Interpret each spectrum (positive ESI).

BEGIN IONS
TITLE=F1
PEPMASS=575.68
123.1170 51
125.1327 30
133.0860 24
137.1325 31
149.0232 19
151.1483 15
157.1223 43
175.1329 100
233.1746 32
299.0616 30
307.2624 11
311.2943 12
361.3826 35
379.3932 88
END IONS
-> By mass alone: 125.1327 C9H17+, 123.1170 C9H15+. No formula scored well. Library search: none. Retention 36.9 min.

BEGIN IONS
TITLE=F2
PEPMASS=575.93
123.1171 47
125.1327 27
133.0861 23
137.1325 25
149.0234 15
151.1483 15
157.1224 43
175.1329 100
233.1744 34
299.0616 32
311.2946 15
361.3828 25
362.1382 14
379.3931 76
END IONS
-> By mass alone: 151.1483 C11H19+, 125.1327 C9H17+, 123.1171 C9H15+. No formula scored well. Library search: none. Retention 36.9 min.

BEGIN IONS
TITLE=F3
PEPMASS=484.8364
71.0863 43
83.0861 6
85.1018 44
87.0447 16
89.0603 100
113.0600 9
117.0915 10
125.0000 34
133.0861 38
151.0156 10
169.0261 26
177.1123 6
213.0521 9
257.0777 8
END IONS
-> By mass alone: 117.0915 C6H13O2+, 113.0600 C6H9O2+, 89.0603 C4H9O2+, 87.0447 C4H7O2+, 85.1018 C6H13+, 83.0861 C6H11+, 71.0863 C5H11+. Possible markers: 89.0603 (polyethylene glycol unit). No formula scored well. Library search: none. Retention 36.8 min.

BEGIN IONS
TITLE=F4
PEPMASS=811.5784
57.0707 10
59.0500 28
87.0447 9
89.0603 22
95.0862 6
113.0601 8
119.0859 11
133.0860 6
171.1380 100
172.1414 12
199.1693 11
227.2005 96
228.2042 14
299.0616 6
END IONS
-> By mass alone: 119.0859 C9H11+, 113.0601 C6H9O2+, 95.0862 C7H11+, 89.0603 C4H9O2+, 87.0447 C4H7O2+, 59.0500 C3H7O+, 57.0707 C4H9+. Possible markers: 89.0603 (polyethylene glycol unit). No formula scored well. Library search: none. Retention 36.8 min.

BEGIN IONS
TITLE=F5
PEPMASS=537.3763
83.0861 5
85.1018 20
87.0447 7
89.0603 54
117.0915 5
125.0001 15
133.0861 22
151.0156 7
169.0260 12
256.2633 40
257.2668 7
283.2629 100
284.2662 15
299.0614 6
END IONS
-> By mass alone: 117.0915 C6H13O2+, 89.0603 C4H9O2+, 87.0447 C4H7O2+, 85.1018 C6H13+. Possible markers: 89.0603 (polyethylene glycol unit). No formula scored well. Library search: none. Retention 36.9 min.

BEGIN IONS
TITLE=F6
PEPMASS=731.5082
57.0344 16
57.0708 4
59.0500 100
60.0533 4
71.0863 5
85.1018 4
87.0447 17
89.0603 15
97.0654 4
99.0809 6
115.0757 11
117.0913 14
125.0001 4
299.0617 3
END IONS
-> By mass alone: 117.0913 C6H13O2+, 115.0757 C6H11O2+, 99.0809 C6H11O+, 89.0603 C4H9O2+, 87.0447 C4H7O2+, 59.0500 C3H7O+, 57.0344 C3H5O+. No formula scored well. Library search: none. Retention 36.8 min.

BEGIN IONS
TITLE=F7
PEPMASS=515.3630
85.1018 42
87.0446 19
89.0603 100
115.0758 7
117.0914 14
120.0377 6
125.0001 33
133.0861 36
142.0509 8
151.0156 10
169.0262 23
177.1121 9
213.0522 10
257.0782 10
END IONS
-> By mass alone: 142.0509 C6H8NO3+, 117.0914 C6H13O2+, 115.0758 C6H11O2+, 89.0603 C4H9O2+, 87.0446 C4H7O2+, 85.1018 C6H13+. Possible markers: 89.0603 (polyethylene glycol unit). No formula scored well. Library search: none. Retention 36.8 min.

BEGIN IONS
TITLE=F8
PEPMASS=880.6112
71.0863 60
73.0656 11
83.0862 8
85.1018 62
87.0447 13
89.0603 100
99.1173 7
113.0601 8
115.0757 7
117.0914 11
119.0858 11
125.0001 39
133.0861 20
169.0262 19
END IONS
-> By mass alone: 119.0858 C9H11+, 117.0914 C6H13O2+, 115.0757 C6H11O2+, 113.0601 C6H9O2+, 99.1173 C7H15+, 89.0603 C4H9O2+, 87.0447 C4H7O2+, 85.1018 C6H13+, 83.0862 C6H11+, 73.0656 C4H9O+, 71.0863 C5H11+. Possible markers: 89.0603 (polyethylene glycol unit). No formula scored well. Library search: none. Retention 36.9 min.

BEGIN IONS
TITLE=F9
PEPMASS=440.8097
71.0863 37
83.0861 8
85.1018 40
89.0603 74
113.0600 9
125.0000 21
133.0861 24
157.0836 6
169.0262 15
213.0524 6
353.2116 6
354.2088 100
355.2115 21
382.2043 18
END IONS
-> By mass alone: 113.0600 C6H9O2+, 89.0603 C4H9O2+, 85.1018 C6H13+, 83.0861 C6H11+, 71.0863 C5H11+. Possible markers: 89.0603 (polyethylene glycol unit). No formula scored well. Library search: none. Retention 36.9 min.

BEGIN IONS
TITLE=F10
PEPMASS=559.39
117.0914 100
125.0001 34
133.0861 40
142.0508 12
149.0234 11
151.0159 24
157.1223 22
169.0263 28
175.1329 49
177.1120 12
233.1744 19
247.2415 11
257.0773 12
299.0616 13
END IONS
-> By mass alone: 142.0508 C6H8NO3+, 117.0914 C6H13O2+. No formula scored well. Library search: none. Retention 36.8 min.

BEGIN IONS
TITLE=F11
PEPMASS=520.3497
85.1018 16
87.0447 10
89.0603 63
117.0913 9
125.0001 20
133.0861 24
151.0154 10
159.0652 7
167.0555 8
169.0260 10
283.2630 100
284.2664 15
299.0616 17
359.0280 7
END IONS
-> By mass alone: 117.0913 C6H13O2+, 89.0603 C4H9O2+, 87.0447 C4H7O2+, 85.1018 C6H13+. Possible markers: 89.0603 (polyethylene glycol unit). No formula scored well. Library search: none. Retention 36.9 min.

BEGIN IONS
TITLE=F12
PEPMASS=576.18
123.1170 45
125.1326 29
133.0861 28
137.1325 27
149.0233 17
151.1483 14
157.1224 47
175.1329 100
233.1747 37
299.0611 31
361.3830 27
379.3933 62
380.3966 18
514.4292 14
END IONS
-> By mass alone: 125.1326 C9H17+, 123.1170 C9H15+. No formula scored well. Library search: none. Retention 36.9 min.

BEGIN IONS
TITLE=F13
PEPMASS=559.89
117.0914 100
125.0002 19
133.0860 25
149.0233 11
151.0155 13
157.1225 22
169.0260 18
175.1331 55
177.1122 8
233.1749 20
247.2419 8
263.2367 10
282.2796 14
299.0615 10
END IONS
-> By mass alone: 117.0914 C6H13O2+. No formula scored well. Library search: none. Retention 36.9 min.

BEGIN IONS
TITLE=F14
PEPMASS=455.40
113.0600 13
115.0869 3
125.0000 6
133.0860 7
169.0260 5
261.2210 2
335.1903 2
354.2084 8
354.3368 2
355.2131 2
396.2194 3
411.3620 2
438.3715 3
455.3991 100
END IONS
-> By mass alone: 115.0869 C5H11N2O+, 113.0600 C6H9O2+. No formula scored well. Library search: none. Retention 36.9 min.

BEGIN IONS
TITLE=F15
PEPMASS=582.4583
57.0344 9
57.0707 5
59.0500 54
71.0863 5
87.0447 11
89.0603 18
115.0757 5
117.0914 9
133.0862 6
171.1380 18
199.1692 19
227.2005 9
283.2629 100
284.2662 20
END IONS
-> By mass alone: 117.0914 C6H13O2+, 89.0603 C4H9O2+, 87.0447 C4H7O2+, 59.0500 C3H7O+, 57.0344 C3H5O+. Possible markers: 89.0603 (polyethylene glycol unit). No formula scored well. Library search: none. Retention 36.8 min.

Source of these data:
Sample origin: Theonella swinhoei
Acquired on: Q Exactive
Preparation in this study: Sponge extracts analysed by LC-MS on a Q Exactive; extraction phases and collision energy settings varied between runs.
Title: Theonella swinhoei (white chemotype)
